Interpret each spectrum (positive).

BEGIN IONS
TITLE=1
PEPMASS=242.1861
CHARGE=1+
70.065 18 C4H8N+
84.081 100 C5H10N+
85.039 45 C3H5N2O+
86.097 32 C5H12N+
112.076 18 C6H10NO+
113.107 22 C6H13N2+
141.103 54 C7H13N2O+
152.143 28 C10H18N+ (C2H6N2O2 lost)
197.165 25 C11H21N2O+ (CH3NO lost)
225.161 87
242.186 25 C12H24N3O2+ precursor
END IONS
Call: Ion C12H24N3O2+, likely [M+H]+ of C12H23N3O2; structure open. RT 15.7 min. Energy setting: 50.
Ranked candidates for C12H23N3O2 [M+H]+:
  3-(4-aminobutyl)-6-(2-methylpropyl)piperazine-2,5-dione, CC(C)CC1NC(=O)C(CCCCN)NC1=O 34%
  3-(4-aminobutyl)-6-[(2S)-butan-2-yl]piperazine-2,5-dione, CCC(C)C1NC(=O)C(CCCCN)NC1=O (in silico) 12%
  something else 54%

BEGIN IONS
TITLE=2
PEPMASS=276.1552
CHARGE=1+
84.044 4
84.081 100 C5H10N+
85.084 8
129.102 6 C6H13N2O+
END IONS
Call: Tentatively lysylglutamic acid, NCCCCC(N)C(=O)NC(CCC(=O)O)C(=O)O or a related isomer (C11H21N3O5, [M+H]+). RT 15.7 min. Energy setting: 50.
Ranked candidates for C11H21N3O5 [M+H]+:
  lysylglutamic acid, NCCCCC(N)C(=O)NC(CCC(=O)O)C(=O)O 53%
  gamma-Glutamyllysine, NCCCCC(NC(=O)CCC(N)C(=O)O)C(=O)O 3%
  something else 44%

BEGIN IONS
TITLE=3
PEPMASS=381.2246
70.065 80 C4H8N+
84.081 63 C5H10N+
110.071 100 C5H8N3+
156.077 54 C6H10N3O2+
231.124 29 C12H15N4O+
278.812 20
END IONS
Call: Tentatively NCCCCC(NC(=O)C1CCCN1)C(=O)NC(Cc1cnc[nH]1)C(=O)O or a related isomer (C17H28N6O4, [M+H]+). RT 15.7 min. Energy setting: 50.
Ranked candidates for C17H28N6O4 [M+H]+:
  NCCCCC(NC(=O)C1CCCN1)C(=O)NC(Cc1cnc[nH]1)C(=O)O 66%
  something else 34%

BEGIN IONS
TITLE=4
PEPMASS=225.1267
58.065 100 C3H8N+
84.044 38 C4H6NO+
86.097 32 C5H12N+
168.069 56 C5H14NO3S+ (C3H7N lost)
176.008 15
225.125 32 C8H21N2O3S+ precursor
END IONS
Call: Tentative composition C8H21N2O3S+. RT 15.7 min. Energy setting: 50.
Ranked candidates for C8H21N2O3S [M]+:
  3-aminopropyl-dimethyl-(3-sulfopropyl)azanium, C[N+](C)(CCCN)CCCS(=O)(=O)O 24%
  something else 76%

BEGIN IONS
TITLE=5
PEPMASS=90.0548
44.049 100 C2H6N+ (CH2O2 lost)
72.081 2
73.952 1
90.055 4 C3H8NO2+ precursor
END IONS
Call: Tentatively Alanine, CC(N)C(=O)O (C3H7NO2, [M+H]+). RT 15.7 min. Energy setting: 50.
Ranked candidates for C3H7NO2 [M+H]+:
  Alanine, CC(N)C(=O)O 51%
  Sarcosine, CNCC(=O)O 13%
  something else 36%

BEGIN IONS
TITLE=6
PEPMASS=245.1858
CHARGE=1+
69.070 13 C5H9+
70.065 26 C4H8N+
84.081 27 C5H10N+
86.096 100 C5H12N+
120.081 4
129.102 6 C6H13N2O+
165.214 3
END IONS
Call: Tentatively H-Leu-Ile-OH, CCC(C)C(NC(=O)C(N)CC(C)C)C(=O)O or a related isomer (C12H24N2O3, [M+H]+). RT 15.7 min. Energy setting: 50.

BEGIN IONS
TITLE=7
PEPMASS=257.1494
70.065 18 C4H8N+
84.081 88 C5H10N+
93.862 7
98.060 39 C5H8NO+
98.096 100 C6H12N+
129.102 16 C6H13N2O+
139.087 18 C7H11N2O+
160.997 7
192.069 9
223.145 11
END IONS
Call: Ion C12H21N2O4+, likely [M+H]+ of C12H20N2O4; structure open. The spectrum may be mixed. RT 15.7 min. Energy setting: 50.
Ranked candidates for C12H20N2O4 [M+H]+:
  CCC(C)C(NC(=O)CN1CCCC1=O)C(=O)O 10%
  CC(C)CC(NC(=O)C1CCCN1C=O)C(=O)O (in silico) 6%
  CCC(C)C(NC(=O)C1CCCN1C=O)C(=O)O (in silico) 5%
  CC(C)CC(NC(=O)CN1CCCC1=O)C(=O)O 3%
  something else 76%

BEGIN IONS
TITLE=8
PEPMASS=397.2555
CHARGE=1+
82.053 10
84.081 84 C5H10N+
110.071 100 C5H8N3+
110.110 10
129.102 26 C6H13N2O+
156.077 87 C6H10N3O2+
326.194 10
END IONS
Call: Tentatively CC(C)CC(NC(=O)C(N)CCCCN)C(=O)NC(Cc1cnc[nH]1)C(=O)O or a related isomer (C18H32N6O4, [M+H]+). Class: Polypeptides. RT 15.7 min. Energy setting: 50.
Ranked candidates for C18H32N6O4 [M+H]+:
  CC(C)CC(NC(=O)C(N)CCCCN)C(=O)NC(Cc1cnc[nH]1)C(=O)O 8%
  CCC(C)C(NC(=O)C(N)CCCCN)C(=O)NC(Cc1cnc[nH]1)C(=O)O 8%
  something else 84%

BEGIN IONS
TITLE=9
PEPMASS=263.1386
56.050 4
70.065 100 C4H8N+
86.097 6 C5H12N+
210.070 3
END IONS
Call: Tentative composition C14H19N2O3+. RT 15.7 min. Energy setting: 50.

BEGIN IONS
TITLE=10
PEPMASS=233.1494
56.050 24 C3H6N+
74.060 100 C3H8NO+
84.045 12 C4H6NO+
84.081 15 C5H10N+
86.097 47 C5H12N+
121.849 13
132.103 15
END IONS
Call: Ion C10H21N2O4+, likely [M+H]+ of C10H20N2O4; structure open. RT 15.7 min. Energy setting: 50.
Ranked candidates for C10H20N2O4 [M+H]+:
  Threonylleucine, CC(C)CC(NC(=O)C(N)C(C)O)C(=O)O 30%
  Thr-Ile, CCC(C)C(NC(=O)C(N)C(C)O)C(=O)O 10%
  something else 60%

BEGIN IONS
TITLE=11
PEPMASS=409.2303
70.065 100 C4H8N+
110.071 91 C5H8N3+
112.087 34 C5H10N3+
173.135 18
175.118 24 C6H15N4O2+
200.779 19
312.180 29 C15H20N8+•
369.162 20
END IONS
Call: Ion C17H29N8O4+, likely [M+H]+ of C17H28N8O4; structure open. RT 15.7 min. Energy setting: 50.
Ranked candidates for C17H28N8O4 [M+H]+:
  NC(N)=NCCCC(NC(=O)C(Cc1cnc[nH]1)NC(=O)C1CCCN1)C(=O)O 16%
  NC(N)=NCCCC(N)C(=O)NC(Cc1cnc[nH]1)C(=O)N1CCCC1C(=O)O 8%
  something else 76%

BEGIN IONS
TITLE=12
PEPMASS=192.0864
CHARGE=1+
56.050 56 C3H6N+
78.031 52
88.039 52 C3H6NO2+
146.082 100
146.096 56
END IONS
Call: Ion C7H14NO5+, likely [M+H]+ of C7H13NO5; structure open. RT 15.7 min. Energy setting: 50.
Ranked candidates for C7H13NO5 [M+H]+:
  CC(CO)NC(CC(=O)O)C(=O)O 24%
  CCC(NC(CO)C(=O)O)C(=O)O 14%
  CC(NC(C(=O)O)C(C)O)C(=O)O 6%
  something else 56%

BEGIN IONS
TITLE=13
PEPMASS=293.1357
50.920 8
59.058 7
83.060 13 C4H7N2+
110.071 100 C5H8N3+
156.077 13 C6H10N3O2+
193.126 9
246.257 9
END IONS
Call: [M+H]+ of C12H16N6O3; probably His-his, NC(Cc1c[nH]cn1)C(=O)NC(Cc1c[nH]cn1)C(=O)O or a near isomer. RT 15.7 min. Energy setting: 50.
Ranked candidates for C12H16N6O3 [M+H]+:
  His-his, NC(Cc1c[nH]cn1)C(=O)NC(Cc1c[nH]cn1)C(=O)O 75%
  something else 25%

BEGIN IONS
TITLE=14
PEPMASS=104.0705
56.049 100 C3H6N+ (CH4O2 lost)
57.033 6 C3H5O+ (CH5NO lost)
58.065 10 C3H8N+ (CH2O2 lost)
61.011 48
74.060 3
80.016 3
87.044 4
87.100 7
104.071 4 C4H10NO2+ precursor
END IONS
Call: Ion C4H10NO2+, likely [M+H]+ of C4H9NO2; structure open. RT 15.7 min. Energy setting: 50.
Ranked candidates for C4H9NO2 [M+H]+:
  (3-aminooxetan-3-yl)methanol, NC1(CO)COC1 11%
  something else 89%

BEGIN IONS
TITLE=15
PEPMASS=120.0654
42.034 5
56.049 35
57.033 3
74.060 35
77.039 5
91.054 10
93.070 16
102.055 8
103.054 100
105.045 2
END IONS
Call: Ion formula C4H10NO3+; adduct and structure open. RT 15.7 min. Energy setting: 50.

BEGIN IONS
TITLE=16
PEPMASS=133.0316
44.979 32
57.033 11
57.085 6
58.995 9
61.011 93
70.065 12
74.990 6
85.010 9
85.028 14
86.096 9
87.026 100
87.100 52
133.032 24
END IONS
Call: Precursor loses CH2O2 to 87.026, CH4S to 85.028. Fragments with one fitting formula: 85.028 C4H5O2+, 57.033 C3H5O+. No formula scored well. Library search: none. RT 15.7 min. Energy setting: 50.

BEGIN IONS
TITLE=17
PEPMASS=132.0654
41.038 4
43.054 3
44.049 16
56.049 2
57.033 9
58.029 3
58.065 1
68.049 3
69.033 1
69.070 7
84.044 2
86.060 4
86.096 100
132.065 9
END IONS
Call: Ion formula C5H10NO3+; adduct and structure open. Much of the strong signal is not assigned to this ion. The spectrum may be mixed. RT 15.7 min. Energy setting: 50.

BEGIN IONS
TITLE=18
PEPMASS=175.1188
60.056 26
70.065 100 C4H8N+
71.971 9
72.081 19 C4H10N+
84.081 35 C5H10N+ (CH5N3O2 lost)
112.076 19
161.037 11
END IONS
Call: [M+H]+ of C6H14N4O2, probably Arginine, NC(N)=NCCCC(N)C(=O)O. Class: Carboxylic acids and derivatives. RT 15.7 min. Energy setting: 50.
Ranked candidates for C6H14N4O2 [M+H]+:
  Arginine, NC(N)=NCCCC(N)C(=O)O 74%
  something else 26%

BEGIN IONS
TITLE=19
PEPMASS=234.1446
74.060 16 C3H8NO+
84.081 100 C5H10N+
129.102 21 C6H13N2O+
147.113 15 C6H15N2O2+ (C3H5NO2 lost)
END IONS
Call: Tentatively Seryl-lysine, NCCCCC(NC(=O)C(N)CO)C(=O)O or a related isomer (C9H19N3O4, [M+H]+). RT 15.7 min. Energy setting: 50.
Ranked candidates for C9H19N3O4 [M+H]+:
  Lysyl-serine, NCCCCC(N)C(=O)NC(CO)C(=O)O 30%
  Seryl-lysine, NCCCCC(NC(=O)C(N)CO)C(=O)O 9%
  something else 61%

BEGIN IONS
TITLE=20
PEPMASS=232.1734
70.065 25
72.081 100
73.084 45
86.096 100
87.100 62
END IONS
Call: Tentatively ValylIsoleucine, CCC(C)C(NC(=O)C(N)C(C)C)C(=O)O or a related isomer (C11H22N2O3, [M+H]+). The selected precursor is its M+1 isotope peak. RT 15.7 min. Energy setting: 50.

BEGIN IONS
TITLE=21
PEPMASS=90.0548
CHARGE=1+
44.049 100 C2H6N+ (CH2O2 lost)
72.081 3
90.055 5 C3H8NO2+ precursor
END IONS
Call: Tentatively Alanine, CC(N)C(=O)O (C3H7NO2, [M+H]+). RT 15.8 min. Energy setting: 50.
Ranked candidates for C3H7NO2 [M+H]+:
  Alanine, CC(N)C(=O)O 51%
  Sarcosine, CNCC(=O)O 13%
  something else 36%

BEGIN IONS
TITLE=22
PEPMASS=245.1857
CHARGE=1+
69.070 6 C5H9+
70.065 16 C4H8N+
84.081 11 C5H10N+
86.096 100 C5H12N+
128.016 3
END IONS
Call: Tentatively H-Leu-Ile-OH, CCC(C)C(NC(=O)C(N)CC(C)C)C(=O)O or a related isomer (C12H24N2O3, [M+H]+). RT 15.8 min. Energy setting: 50.

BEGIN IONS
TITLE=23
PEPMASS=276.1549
70.065 8 C4H8N+
84.081 100 C5H10N+
85.084 12
130.039 5 C7H4N3+
243.890 6
END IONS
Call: Ion C11H22N3O5+, likely [M+H]+ of C11H21N3O5; structure open. A better scan would help confirm this. RT 15.8 min. Energy setting: 50.
Ranked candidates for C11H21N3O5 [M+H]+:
  lysylglutamic acid, NCCCCC(N)C(=O)NC(CCC(=O)O)C(=O)O 48%
  gamma-Glutamyllysine, NCCCCC(NC(=O)CCC(N)C(=O)O)C(=O)O 3%
  something else 49%

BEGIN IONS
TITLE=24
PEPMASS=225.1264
56.016 15
58.065 100 C3H8N+
75.003 17
78.093 18
84.044 61 C4H6NO+
84.081 27 C5H10N+
86.097 18 C5H12N+
109.144 18
168.069 56 C5H14NO3S+ (C3H7N lost)
225.126 35 C8H21N2O3S+ precursor
END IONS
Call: Ion C8H21N2O3S+, likely [M+H]+ of C8H20N2O3S; structure open. RT 15.8 min. Energy setting: 50.

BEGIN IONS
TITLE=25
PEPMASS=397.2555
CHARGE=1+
84.081 87 C5H10N+
110.071 100 C5H8N3+
129.102 19 C6H13N2O+
156.076 95 C6H10N3O2+
END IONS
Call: Tentatively CC(C)CC(NC(=O)C(N)CCCCN)C(=O)NC(Cc1cnc[nH]1)C(=O)O or a related isomer (C18H32N6O4, [M+H]+). RT 15.8 min. Energy setting: 50.
Ranked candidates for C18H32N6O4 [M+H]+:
  CC(C)CC(NC(=O)C(N)CCCCN)C(=O)NC(Cc1cnc[nH]1)C(=O)O 8%
  CCC(C)C(NC(=O)C(N)CCCCN)C(=O)NC(Cc1cnc[nH]1)C(=O)O 8%
  something else 84%

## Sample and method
Source: Escherichia coli
Instrument: Thermo Orbitrap Exploris 240
Sample metadata: treatment: untreated growth control; strain: clinical isolate; material: culture supernatant; time: 4 h
Title: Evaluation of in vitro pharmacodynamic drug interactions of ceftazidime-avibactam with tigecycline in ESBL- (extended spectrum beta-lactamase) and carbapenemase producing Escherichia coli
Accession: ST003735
